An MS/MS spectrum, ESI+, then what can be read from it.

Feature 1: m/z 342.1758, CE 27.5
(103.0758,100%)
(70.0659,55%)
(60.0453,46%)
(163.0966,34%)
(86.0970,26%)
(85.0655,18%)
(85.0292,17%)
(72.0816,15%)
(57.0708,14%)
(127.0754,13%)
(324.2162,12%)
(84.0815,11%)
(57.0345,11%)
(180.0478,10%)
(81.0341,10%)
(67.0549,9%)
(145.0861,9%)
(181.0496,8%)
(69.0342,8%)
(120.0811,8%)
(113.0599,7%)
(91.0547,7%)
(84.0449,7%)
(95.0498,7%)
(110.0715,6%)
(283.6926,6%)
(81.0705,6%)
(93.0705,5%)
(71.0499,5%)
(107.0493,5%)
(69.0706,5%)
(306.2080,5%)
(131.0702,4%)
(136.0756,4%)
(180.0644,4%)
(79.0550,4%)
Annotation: Best ion formula, uncertain: C13H28NO9+.
Peak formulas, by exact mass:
- m/z 57.0345 C3H5O+
- m/z 57.0708 C4H9+
- m/z 67.0549 C5H7+
- m/z 69.0342 C4H5O+
- m/z 69.0706 C5H9+
- m/z 71.0499 C4H7O+
- m/z 79.0550 C6H7+
- m/z 81.0341 C5H5O+
- m/z 81.0705 C6H9+
- m/z 85.0292 C4H5O2+
- m/z 85.0655 C5H9O+
- m/z 91.0547 C7H7+
- m/z 93.0705 C7H9+
- m/z 95.0498 C6H7O+
- m/z 103.0758 C5H11O2+
- m/z 107.0493 C7H7O+
- m/z 113.0599 C6H9O2+
- m/z 127.0754 C7H11O2+
- m/z 131.0702 C6H11O3+
- m/z 145.0861 C7H13O3+
- m/z 163.0966 C7H15O4+
- m/z 181.0496 C9H9O4+

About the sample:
Study organism: Citrus trifoliata
MS platform: Q Exactive
Study: Reference metabolome of Citrus trifoliata, several tissues, redundant spectra removed
